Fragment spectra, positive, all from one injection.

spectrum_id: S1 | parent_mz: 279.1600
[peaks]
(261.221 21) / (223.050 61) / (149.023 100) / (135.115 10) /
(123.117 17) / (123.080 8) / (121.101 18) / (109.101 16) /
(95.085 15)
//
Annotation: Fragments with one fitting formula: 123.117 C9H15+, 123.080 C8H11O+, 121.101 C9H13+, 109.101 C8H13+, 95.085 C7H11+. Observed at 30.2 min.

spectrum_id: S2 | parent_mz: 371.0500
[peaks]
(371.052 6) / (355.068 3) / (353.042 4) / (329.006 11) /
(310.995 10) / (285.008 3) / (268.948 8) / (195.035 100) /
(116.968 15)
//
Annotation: Candidate ion formulas, none certain: C15H16FN2O4S2+, score 0.36. Observed at 29.9 min.

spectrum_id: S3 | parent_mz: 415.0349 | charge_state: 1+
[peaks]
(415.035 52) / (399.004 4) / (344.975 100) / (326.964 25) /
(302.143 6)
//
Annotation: Likely inorganic or metal-containing ion. Observed at 29.1 min.

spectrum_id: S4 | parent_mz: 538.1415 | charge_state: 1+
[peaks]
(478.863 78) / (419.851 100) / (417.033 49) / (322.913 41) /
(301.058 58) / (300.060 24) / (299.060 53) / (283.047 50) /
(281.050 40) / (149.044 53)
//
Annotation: Fragments with one fitting formula: 149.044 C5H9O5+. Observed at 29.3 min.

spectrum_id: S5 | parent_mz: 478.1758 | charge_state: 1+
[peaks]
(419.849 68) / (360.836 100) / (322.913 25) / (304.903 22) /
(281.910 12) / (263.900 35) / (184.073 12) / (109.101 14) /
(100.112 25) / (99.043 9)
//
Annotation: Fragments with one fitting formula: 109.101 C8H13+, 100.112 C6H14N+. Observed at 30.1 min.

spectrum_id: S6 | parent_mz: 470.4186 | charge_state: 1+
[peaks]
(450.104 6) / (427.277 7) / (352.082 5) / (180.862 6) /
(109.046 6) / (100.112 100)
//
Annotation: Ion formula probably C28H56NO4+. Observed at 28.5 min.
Possible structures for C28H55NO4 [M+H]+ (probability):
  CCCCCCCCCCCCCCCCCOC(=O)C(CC(C)C)N(C)C(=O)OCCC 8%
  CCCCCCCCCCCCCCCOC(=O)C(CC(C)C)N(C)C(=O)OCC(C)(C)C 4%
  CCCCCCCCCCCCCCCCCCOC(=O)C(CC(C)C)N(C)C(=O)OCC 4%
  CCCCCCCCCCCCCCCCOC(=O)C(CC(C)C)N(C)C(=O)OCC(C)C 4%
  CCCCCCCCCCCCCCCCOC(=O)C(CC(C)C)N(C)C(=O)OCCCC 3%
  other 77%
Fragment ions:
  m/z 100.112 C6H14N+

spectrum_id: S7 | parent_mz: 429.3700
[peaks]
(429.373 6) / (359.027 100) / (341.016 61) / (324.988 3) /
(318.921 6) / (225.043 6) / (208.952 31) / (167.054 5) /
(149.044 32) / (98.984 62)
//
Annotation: Likely siloxane background ion. Observed at 28.6 min.

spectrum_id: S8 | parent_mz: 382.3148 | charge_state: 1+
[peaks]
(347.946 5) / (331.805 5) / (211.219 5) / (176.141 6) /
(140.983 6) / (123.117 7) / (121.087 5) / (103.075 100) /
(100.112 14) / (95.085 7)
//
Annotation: Fragments with one fitting formula: 103.075 C5H11O2+, 100.112 C6H14N+, 95.085 C7H11+. Observed at 29.8 min.

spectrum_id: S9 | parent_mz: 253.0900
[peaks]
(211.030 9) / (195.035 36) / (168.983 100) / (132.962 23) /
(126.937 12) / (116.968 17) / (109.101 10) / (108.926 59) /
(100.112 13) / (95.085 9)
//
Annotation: Fragments with one fitting formula: 109.101 C8H13+, 95.085 C7H11+. Observed at 28.4 min.

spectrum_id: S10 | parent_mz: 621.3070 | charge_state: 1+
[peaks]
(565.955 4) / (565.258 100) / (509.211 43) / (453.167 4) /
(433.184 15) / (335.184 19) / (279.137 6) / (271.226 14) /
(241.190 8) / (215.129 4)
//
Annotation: Composition C33H51O7P2+; not identified further. This scan alone may not settle the call. Observed at 30.3 min.

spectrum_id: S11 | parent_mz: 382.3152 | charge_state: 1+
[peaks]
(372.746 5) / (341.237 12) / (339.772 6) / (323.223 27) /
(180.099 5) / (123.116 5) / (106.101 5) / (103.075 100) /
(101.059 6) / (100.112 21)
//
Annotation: Fragments with one fitting formula: 103.075 C5H11O2+, 100.112 C6H14N+. Observed at 28.3 min.

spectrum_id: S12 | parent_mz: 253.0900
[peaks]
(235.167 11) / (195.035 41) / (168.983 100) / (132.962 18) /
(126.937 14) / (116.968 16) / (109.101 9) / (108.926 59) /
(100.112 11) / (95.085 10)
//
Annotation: Fragments with one fitting formula: 109.101 C8H13+, 95.085 C7H11+. Observed at 29.5 min.

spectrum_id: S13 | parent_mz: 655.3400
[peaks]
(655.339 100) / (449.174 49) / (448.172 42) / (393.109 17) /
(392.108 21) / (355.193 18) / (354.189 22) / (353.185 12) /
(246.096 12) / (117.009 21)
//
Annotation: No confident match or formula. Observed at 30.3 min.

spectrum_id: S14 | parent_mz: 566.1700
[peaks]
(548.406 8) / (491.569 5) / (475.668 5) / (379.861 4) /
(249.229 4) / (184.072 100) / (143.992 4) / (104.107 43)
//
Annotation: Fragments with one fitting formula: 104.107 C5H14NO+. Often a marker: 104.107 (choline); isomers are possible. Candidate ion formulas, none certain: C22H32NO16+, score 0.21. Observed at 29.3 min.

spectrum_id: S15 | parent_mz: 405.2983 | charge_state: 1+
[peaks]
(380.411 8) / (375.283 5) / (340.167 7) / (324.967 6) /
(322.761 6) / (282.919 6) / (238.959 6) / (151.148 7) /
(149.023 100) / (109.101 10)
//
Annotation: Ion formula probably C25H41O4+. This scan alone may not settle the call. Observed at 29.3 min.
Fragment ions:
  m/z 151.148 C11H19+
  m/z 149.023 C8H5O3+
  m/z 109.101 C8H13+

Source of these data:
Organism: Mus musculus
Mass spectrometer: LTQ Orbitrap Velos
Run details: material: lung; time: 7 days; method: lipidomics LC-MS/MS positive mode, LTQ Orbitrap Velos
Study: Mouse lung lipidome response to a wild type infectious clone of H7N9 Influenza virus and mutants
